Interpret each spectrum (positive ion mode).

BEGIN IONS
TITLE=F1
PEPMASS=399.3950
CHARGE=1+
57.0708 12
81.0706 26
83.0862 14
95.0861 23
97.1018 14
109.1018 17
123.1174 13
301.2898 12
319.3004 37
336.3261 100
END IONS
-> By mass alone: 123.1174 C9H15+, 109.1018 C8H13+, 97.1018 C7H13+, 95.0861 C7H11+, 83.0862 C6H11+, 81.0706 C6H9+. Ranked ion formulas (unconfirmed): C24H51N2O2+ (71% of fragment height). It comes off at 5.5 min.

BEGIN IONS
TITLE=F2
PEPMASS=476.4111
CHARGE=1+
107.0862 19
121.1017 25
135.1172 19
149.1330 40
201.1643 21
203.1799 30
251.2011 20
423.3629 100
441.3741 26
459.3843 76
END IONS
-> Ion C30H54NO3+, likely [M+NH4]+ of C30H50O3; structure open. It comes off at 5.4 min.
Fragment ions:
  459.3843 = C30H51O3+ (NH3 lost)
  441.3741 = C30H49O2+ (H2O + NH3 lost)
  423.3629 = C30H47O+ (2 H2O + NH3 lost)
  251.2011 = C16H27O2+
  203.1799 = C15H23+
  201.1643 = C15H21+
  149.1330 = C11H17+
  135.1172 = C10H15+
  121.1017 = C9H13+
  107.0862 = C8H11+

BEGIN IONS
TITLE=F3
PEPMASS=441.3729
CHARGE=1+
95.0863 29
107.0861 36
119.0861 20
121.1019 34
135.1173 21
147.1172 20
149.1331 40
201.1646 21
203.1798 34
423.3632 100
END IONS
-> Composition C30H49O2+; not identified further. Class: Prenol lipids. A better scan would help confirm this. It comes off at 5.4 min.
Fragment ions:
  423.3632 = C30H47O+ (H2O lost)
  203.1798 = C15H23+
  201.1646 = C15H21+
  149.1331 = C11H17+
  147.1172 = C11H15+
  135.1173 = C10H15+
  121.1019 = C9H13+
  119.0861 = C9H11+
  107.0861 = C8H11+
  95.0863 = C7H11+

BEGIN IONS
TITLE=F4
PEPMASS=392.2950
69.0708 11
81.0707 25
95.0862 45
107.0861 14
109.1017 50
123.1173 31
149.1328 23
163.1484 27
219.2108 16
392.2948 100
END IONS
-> Best ion formula, uncertain: C27H38NO+. It comes off at 5.7 min.
Fragment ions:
  392.2948 = C27H38NO+ precursor
  219.2108 = C16H27+
  163.1484 = C12H19+
  149.1328 = C11H17+
  123.1173 = C9H15+
  109.1017 = C8H13+
  107.0861 = C8H11+
  95.0862 = C7H11+
  81.0707 = C6H9+
  69.0708 = C5H9+

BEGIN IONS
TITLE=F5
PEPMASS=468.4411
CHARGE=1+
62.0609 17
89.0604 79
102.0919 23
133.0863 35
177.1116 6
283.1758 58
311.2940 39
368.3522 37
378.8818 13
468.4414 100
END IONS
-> [M+H]+ of C29H57NO3; a weak lead is CCCCCCCCCCCCCCCCCC(=O)OCCN1C(C)(C)CC(O)CC1(C)C or something close to it. It comes off at 5.4 min.
Ranked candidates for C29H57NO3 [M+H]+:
  0.39 CCCCCCCCCCCCCCCCCC(=O)OCCN1C(C)(C)CC(O)CC1(C)C
  0.61 not listed
Fragment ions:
  468.4414 = C29H58NO3+ precursor
  368.3522 = C23H46NO2+
  102.0919 = C5H12NO+
  62.0609 = C2H8NO+

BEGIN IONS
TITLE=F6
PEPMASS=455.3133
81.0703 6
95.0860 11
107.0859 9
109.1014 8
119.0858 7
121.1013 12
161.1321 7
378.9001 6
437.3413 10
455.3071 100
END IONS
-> By mass alone: 121.1013 C9H13+, 119.0858 C9H11+, 109.1014 C8H13+, 107.0859 C8H11+, 95.0860 C7H11+, 81.0703 C6H9+. It comes off at 5.9 min.

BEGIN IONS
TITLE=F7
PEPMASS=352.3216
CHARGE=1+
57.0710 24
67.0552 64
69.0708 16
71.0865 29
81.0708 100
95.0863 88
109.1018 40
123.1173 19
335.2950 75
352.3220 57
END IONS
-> A weak lead: FA 22:3, C22H38O2, [M+NH4]+. It comes off at 5.6 min.
Fragment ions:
  352.3220 = C22H42NO2+ precursor
  335.2950 = C22H39O2+ (NH3 lost)
  123.1173 = C9H15+
  109.1018 = C8H13+
  95.0863 = C7H11+
  81.0708 = C6H9+
  71.0865 = C5H11+
  69.0708 = C5H9+
  67.0552 = C5H7+
  57.0710 = C4H9+

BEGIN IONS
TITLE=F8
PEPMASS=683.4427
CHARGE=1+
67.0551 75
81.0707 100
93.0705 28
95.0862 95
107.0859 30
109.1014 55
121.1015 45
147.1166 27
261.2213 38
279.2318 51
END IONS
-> By mass alone: 121.1015 C9H13+, 109.1014 C8H13+, 107.0859 C8H11+, 95.0862 C7H11+, 93.0705 C7H9+, 81.0707 C6H9+. It comes off at 5.8 min.

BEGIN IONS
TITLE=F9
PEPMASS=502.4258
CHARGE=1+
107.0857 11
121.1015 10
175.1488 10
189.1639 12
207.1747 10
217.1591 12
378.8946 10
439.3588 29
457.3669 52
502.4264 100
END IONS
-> Best ion formula, uncertain: C32H56NO3+. It comes off at 5.7 min.
Fragment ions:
  502.4264 = C32H56NO3+ precursor
  439.3588 = C30H47O2+ (C2H9NO lost)
  217.1591 = C15H21O+
  207.1747 = C14H23O+
  189.1639 = C14H21+
  175.1488 = C13H19+
  121.1015 = C9H13+
  107.0857 = C8H11+

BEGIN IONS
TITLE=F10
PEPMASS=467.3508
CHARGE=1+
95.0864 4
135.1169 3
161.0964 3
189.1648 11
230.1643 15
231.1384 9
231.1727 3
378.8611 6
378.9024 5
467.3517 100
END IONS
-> By mass alone: 135.1169 C10H15+, 95.0864 C7H11+. It comes off at 5.8 min.

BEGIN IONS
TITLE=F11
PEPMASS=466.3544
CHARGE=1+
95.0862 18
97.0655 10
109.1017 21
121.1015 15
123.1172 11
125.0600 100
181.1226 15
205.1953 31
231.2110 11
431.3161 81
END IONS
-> Ion C27H48NO5+, likely [M+NH4]+ of C27H44O5; structure open. It comes off at 5.5 min.
Fragment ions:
  431.3161 = C27H43O4+ (H2O + NH3 lost)
  231.2110 = C17H27+
  205.1953 = C15H25+
  181.1226 = C11H17O2+
  125.0600 = C7H9O2+
  123.1172 = C9H15+
  121.1015 = C9H13+
  109.1017 = C8H13+
  97.0655 = C6H9O+
  95.0862 = C7H11+

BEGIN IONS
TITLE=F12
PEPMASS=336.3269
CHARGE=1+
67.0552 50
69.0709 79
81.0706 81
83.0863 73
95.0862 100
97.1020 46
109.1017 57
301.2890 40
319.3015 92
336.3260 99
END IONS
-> A weak lead: FA 22:2 amide, C22H41NO, [M+H]+. It comes off at 5.5 min.
Fragment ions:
  336.3260 = C22H42NO+ precursor
  319.3015 = C22H39O+ (NH3 lost)
  301.2890 = C22H37+ (H2O + NH3 lost)
  109.1017 = C8H13+
  97.1020 = C7H13+
  95.0862 = C7H11+
  83.0863 = C6H11+
  81.0706 = C6H9+
  69.0709 = C5H9+
  67.0552 = C5H7+

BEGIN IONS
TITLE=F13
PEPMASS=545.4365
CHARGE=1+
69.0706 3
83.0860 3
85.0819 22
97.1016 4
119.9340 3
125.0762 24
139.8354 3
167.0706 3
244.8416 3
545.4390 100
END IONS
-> By mass alone: 97.1016 C7H13+, 83.0860 C6H11+, 69.0706 C5H9+. It comes off at 5.6 min.

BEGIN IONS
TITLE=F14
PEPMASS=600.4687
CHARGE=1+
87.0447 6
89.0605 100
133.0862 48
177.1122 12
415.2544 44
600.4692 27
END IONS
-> Likely Polidocanol, CCCCCCCCCCCCOCCOCCOCCOCCOCCOCCOCCOCCOCCO or a close isomer (C30H62O10, [M+NH4]+). Class: Organooxygen compounds. It comes off at 5.4 min.
Ranked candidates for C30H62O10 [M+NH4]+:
  0.86 Polidocanol, CCCCCCCCCCCCOCCOCCOCCOCCOCCOCCOCCOCCOCCO
  0.14 not listed
Fragment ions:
  600.4692 = C30H66NO10+ precursor
  415.2544 = C18H39O10+
  177.1122 = C8H17O4+
  133.0862 = C6H13O3+
  89.0605 = C4H9O2+
  87.0447 = C4H7O2+

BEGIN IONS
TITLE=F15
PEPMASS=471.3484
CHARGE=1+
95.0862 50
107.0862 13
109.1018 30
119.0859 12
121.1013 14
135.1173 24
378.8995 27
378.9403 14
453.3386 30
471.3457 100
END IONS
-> Ion C30H47O4+, likely [M+H]+ of C30H46O4; structure open. Class: Prenol lipids. It comes off at 5.9 min.
Ranked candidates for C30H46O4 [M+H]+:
  0.22 CC1C(=O)C(O)=CC2C1(C)CCC1C2(C)CCC2(C)C3CC(C)(C(=O)O)CCC3(C)CCC12C
  0.06 enoxolone, CC1(C(=O)O)CCC2(C)CCC3(C)C(=CC(=O)C4C5(C)CCC(O)C(C)(C)C5CCC43C)C2C1
  0.06 11-Keto-beta-boswellic acid, CC1CCC2(C)CCC3(C)C(=CC(=O)C4C5(C)CCC(O)C(C)(C(=O)O)C5CCC43C)C2C1C
  0.05 CC1C(=O)CC(=O)C2C3(C)CCC4(C)C5CC(C)(C)CCC5(C)CCC4(C)C3CCC12C(=O)O
  0.04 CC1(C)CCC2(C)CCC3(C)C(=CC(=O)C4C5(C)CCC(O)C(C)(C(=O)O)C5CCC43C)C2C1
  0.57 not listed
Fragment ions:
  471.3457 = C30H47O4+ precursor
  453.3386 = C30H45O3+ (H2O lost)
  135.1173 = C10H15+
  121.1013 = C9H13+
  119.0859 = C9H11+
  109.1018 = C8H13+
  107.0862 = C8H11+
  95.0862 = C7H11+

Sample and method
Organism: Euonymus indicus
Instrument: Q Exactive
Method: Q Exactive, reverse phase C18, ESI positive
Material: leaves
Extract: ethyl acetate (100%)
Project: sdiv ecometabolomics toydataset
MassIVE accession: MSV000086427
